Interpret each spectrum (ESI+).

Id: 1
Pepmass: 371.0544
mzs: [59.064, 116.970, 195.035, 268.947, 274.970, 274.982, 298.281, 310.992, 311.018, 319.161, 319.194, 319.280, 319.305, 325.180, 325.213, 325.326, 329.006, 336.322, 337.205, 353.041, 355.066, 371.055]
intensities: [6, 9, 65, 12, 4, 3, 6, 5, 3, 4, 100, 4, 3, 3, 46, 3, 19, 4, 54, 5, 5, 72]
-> Reads as metal adduct ion. A better scan would help confirm this. (p = 0.70). Observed at 116 s.

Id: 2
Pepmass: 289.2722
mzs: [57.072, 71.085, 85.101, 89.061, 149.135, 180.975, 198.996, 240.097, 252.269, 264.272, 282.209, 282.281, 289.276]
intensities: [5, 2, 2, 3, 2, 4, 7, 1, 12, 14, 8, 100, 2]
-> Best ion formula, uncertain: C17H37O3+. A better scan would help confirm this. Much of the strong signal is not assigned to this ion. Observed at 113 s.

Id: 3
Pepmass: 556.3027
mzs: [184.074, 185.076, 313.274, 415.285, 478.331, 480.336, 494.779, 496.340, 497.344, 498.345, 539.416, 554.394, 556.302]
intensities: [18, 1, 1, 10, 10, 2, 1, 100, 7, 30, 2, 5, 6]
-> Best ion formula, uncertain: C28H47NO8P+. Much of the strong signal is not assigned to this ion. Observed at 97 s.

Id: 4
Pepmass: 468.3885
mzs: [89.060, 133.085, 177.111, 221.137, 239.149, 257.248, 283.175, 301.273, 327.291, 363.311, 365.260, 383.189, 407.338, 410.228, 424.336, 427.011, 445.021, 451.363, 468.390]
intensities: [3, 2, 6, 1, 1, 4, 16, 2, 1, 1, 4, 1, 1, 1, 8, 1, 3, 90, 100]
annotation: [null, null, null, null, null, "C16H33O2+", "C12H27O7+", null, null, null, null, null, null, null, null, null, null, "C24H51O7+ (loss of NH3)", "precursor"]
-> Tentatively Hexaethylene glycol monododecyl ether, CCCCCCCCCCCCOCCOCCOCCOCCOCCOCCO or a related isomer (C24H50O7, [M+NH4]+). Class: Organooxygen compounds. (p = 0.52). Observed at 110 s.
Possible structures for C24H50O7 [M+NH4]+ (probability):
- Hexaethylene glycol monododecyl ether, CCCCCCCCCCCCOCCOCCOCCOCCOCCOCCO, p=0.52
- something else, p=0.48

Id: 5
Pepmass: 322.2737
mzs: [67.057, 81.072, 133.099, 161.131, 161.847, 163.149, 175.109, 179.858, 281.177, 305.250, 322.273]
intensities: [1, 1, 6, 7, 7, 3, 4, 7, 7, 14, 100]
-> Ion formula C20H36NO2+; adduct and structure open. Observed at 110 s.

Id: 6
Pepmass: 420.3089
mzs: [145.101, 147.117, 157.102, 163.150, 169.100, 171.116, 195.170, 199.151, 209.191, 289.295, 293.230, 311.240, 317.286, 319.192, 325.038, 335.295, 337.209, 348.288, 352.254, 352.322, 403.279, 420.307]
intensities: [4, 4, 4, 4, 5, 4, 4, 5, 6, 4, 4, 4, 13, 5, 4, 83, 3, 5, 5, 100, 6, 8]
annotation: ["C11H13+", null, "C12H13+", null, null, "C13H15+", null, null, "C14H25O+", null, null, null, "C22H37O+", "C19H27O4+", null, "C22H39O2+ (loss of C3H3NO2)", null, "C22H38NO2+ (loss of C3H4O2)", null, null, null, "precursor"]
-> Best ion formula, uncertain: C25H42NO4+. (p = 0.79). Observed at 121 s.

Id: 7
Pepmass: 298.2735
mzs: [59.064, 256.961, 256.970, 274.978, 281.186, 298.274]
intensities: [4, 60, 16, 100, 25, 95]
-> Ion formula C18H36NO2+; adduct and structure open. Much of the strong signal is not assigned to this ion. Observed at 115 s.

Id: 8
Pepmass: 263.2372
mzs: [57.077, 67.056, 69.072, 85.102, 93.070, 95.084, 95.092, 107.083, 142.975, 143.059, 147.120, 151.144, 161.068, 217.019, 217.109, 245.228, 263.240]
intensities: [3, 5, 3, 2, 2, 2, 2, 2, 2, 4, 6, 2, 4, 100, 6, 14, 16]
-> Best ion formula, uncertain: C18H31O+. A better scan would help confirm this. Much of the strong signal is not assigned to this ion. Observed at 131 s.

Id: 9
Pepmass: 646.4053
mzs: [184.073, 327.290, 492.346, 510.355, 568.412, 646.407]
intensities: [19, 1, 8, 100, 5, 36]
annotation: ["C5H15NO4P+", null, null, "C25H53NO7P+", "C32H59NO5P+ (loss of CH2O4)", "precursor"]
-> Tentatively the lipid PS O-27:3 (C33H60NO9P, [M+H]+). A better scan would help confirm this. (p = 0.66). Observed at 119 s.

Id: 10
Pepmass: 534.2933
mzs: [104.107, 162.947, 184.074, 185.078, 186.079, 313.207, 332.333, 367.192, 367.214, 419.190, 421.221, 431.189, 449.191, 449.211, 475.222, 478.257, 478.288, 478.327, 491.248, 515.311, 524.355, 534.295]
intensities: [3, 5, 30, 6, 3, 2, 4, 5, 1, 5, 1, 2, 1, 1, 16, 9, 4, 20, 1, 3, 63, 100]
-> Best ion formula, uncertain: C24H50KNO7P+. Another ion of the same compound would help confirm this. Observed at 99 s.

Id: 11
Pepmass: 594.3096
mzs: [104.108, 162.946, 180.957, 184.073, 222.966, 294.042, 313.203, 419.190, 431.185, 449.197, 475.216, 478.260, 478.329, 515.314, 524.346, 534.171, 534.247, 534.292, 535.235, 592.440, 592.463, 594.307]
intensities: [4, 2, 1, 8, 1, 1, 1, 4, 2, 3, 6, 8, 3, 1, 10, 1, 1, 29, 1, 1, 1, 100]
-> Losses from the precursor: C2H4O2 to 534.292. Fragments with one fitting formula: 104.108 C5H14NO+. Formula: undetermined. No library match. Observed at 99 s.

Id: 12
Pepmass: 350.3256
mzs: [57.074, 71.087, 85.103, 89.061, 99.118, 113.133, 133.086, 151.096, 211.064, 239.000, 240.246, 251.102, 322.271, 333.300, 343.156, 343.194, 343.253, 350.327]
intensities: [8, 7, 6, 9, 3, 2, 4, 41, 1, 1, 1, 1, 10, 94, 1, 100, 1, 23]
annotation: [null, null, null, null, null, null, null, "C6H15O4+", null, null, null, null, null, "C19H41O4+ (loss of NH3)", null, null, null, "precursor"]
-> Best ion formula, uncertain: C19H44NO4+. (p = 0.77). Observed at 111 s.
Possible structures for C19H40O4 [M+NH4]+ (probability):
- 2-[2-(2-tridecoxyethoxy)ethoxy]ethanol, CCCCCCCCCCCCCOCCOCCOCCO, p=0.17
- 2-[2-[2-(11-methyldodecoxy)ethoxy]ethoxy]ethanol, CC(C)CCCCCCCCCCOCCOCCOCCO, p=0.05
- something else, p=0.78

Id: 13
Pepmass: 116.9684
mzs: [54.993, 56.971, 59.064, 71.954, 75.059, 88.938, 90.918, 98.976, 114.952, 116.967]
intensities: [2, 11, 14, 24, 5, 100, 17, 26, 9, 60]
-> Reads as inorganic or metal-containing ion. (p = 0.80). Observed at 93 s.

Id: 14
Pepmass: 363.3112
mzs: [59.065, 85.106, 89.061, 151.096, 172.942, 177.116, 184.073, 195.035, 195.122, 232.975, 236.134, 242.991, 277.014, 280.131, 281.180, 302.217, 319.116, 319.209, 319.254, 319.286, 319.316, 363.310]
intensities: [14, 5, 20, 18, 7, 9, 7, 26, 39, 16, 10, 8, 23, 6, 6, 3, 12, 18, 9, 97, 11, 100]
annotation: [null, null, null, "C6H15O4+", null, null, null, null, "C8H19O5+", null, null, null, null, null, null, null, null, null, null, "C18H39O4+ (loss of C2H4O)", null, "precursor"]
-> Tentatively 3,6,9,12-Tetraoxatetracosan-1-ol, CCCCCCCCCCCCOCCOCCOCCOCCO or a related isomer (C20H42O5, [M+H]+). A better scan would help confirm this. (p = 0.51). Observed at 94 s.
Possible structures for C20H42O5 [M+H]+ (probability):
- 3,6,9,12-Tetraoxatetracosan-1-ol, CCCCCCCCCCCCOCCOCCOCCOCCO, p=0.26
- 2-[2-[2-[2-(2-methylundecoxy)ethoxy]ethoxy]ethoxy]ethanol, CCCCCCCCCC(C)COCCOCCOCCOCCO, p=0.04
- 2-[2-[2-[2-(3-methylundecoxy)ethoxy]ethoxy]ethoxy]ethanol, CCCCCCCCC(C)CCOCCOCCOCCOCCO, p=0.03
- 2-[2-[2-[2-(7-methylundecoxy)ethoxy]ethoxy]ethoxy]ethanol, CCCCC(C)CCCCCCOCCOCCOCCOCCO, p=0.03
- something else, p=0.64

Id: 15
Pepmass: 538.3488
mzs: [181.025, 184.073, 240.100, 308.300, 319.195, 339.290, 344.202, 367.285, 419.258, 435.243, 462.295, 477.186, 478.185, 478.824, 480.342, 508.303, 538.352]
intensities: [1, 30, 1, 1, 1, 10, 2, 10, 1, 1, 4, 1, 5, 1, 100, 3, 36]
annotation: [null, "C5H15NO4P+", null, null, null, "C21H39O3+", null, "C22H39O4+", null, null, null, null, null, null, "C24H51NO6P+ (loss of C2H2O2)", null, "precursor"]
-> Tentatively the lipid PC 18:0 (C26H52NO8P, [M+H]+). A better scan would help confirm this. (p = 0.65). Observed at 114 s.

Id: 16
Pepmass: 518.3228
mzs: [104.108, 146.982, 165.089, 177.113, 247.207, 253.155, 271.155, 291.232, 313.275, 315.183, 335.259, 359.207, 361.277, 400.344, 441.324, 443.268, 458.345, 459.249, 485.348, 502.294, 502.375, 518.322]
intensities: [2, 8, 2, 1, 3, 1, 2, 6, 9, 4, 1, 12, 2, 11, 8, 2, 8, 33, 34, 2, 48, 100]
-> Ion formula C24H50NNaO7P+; adduct and structure open. Observed at 92 s.

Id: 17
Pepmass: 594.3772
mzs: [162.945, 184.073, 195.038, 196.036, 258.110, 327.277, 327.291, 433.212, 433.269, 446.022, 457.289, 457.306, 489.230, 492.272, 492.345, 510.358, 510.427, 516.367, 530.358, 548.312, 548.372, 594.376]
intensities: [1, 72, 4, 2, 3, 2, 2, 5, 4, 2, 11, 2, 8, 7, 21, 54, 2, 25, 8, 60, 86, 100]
annotation: [null, "C5H15NO4P+", null, null, null, null, null, null, "C22H42O6P+", null, null, null, null, "C23H43NO8P+", "C25H51NO6P+", "C25H53NO7P+ (loss of C4H4O2)", null, null, null, "C27H49O9P+•", "C28H55NO7P+ (loss of CH2O2)", "precursor"]
-> Tentatively the lipid PC 21:1;O (C29H56NO9P, [M+H]+). (p = 0.58). Observed at 122 s.

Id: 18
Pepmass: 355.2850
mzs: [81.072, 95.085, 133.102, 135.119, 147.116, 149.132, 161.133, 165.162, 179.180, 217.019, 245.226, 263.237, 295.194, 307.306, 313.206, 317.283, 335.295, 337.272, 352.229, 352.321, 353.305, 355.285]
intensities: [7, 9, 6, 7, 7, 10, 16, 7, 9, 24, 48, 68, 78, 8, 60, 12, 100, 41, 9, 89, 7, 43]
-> Best ion formula, uncertain: C21H39O4+. Much of the strong signal is not assigned to this ion. Observed at 131 s.

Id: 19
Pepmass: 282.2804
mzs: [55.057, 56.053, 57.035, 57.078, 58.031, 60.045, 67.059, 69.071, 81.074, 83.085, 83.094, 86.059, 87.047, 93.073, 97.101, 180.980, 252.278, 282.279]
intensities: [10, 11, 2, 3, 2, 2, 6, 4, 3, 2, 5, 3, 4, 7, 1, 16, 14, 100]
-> Best ion formula, uncertain: C18H36NO+. A better scan would help confirm this. Observed at 113 s.

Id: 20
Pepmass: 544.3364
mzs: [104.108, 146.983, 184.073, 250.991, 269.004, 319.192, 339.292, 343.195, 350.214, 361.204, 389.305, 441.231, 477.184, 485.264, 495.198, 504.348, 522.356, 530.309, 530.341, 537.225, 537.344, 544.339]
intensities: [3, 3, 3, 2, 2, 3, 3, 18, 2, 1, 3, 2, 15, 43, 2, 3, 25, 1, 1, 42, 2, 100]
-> Ion C26H52NNaO7P+, likely [M+Na]+ of C26H52NO7P; structure open. Observed at 112 s.

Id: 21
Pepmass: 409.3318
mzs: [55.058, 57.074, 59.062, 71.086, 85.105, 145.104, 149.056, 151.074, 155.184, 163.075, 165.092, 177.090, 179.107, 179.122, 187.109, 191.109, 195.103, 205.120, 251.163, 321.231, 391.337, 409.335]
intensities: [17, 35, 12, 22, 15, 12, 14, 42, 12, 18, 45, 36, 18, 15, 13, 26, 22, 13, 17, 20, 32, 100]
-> Fragments with one fitting formula: 165.092 C10H13O2+, 71.086 C5H11+. Formula: undetermined. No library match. Observed at 118 s.

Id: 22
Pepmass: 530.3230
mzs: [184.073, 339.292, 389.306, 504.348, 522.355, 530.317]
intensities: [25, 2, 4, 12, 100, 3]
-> Best ion formula, uncertain: C27H49NO7P+. A better scan would help confirm this. Much of the strong signal is not assigned to this ion. Observed at 111 s.

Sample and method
Organism: Rattus norvegicus
Preparation in this study: Lipid extraction from supraspinatus muscle.
Run details: health: rotator cuff tear; time: 30 days after surgery; setting: left shoulder; material: supraspinatus muscle
Data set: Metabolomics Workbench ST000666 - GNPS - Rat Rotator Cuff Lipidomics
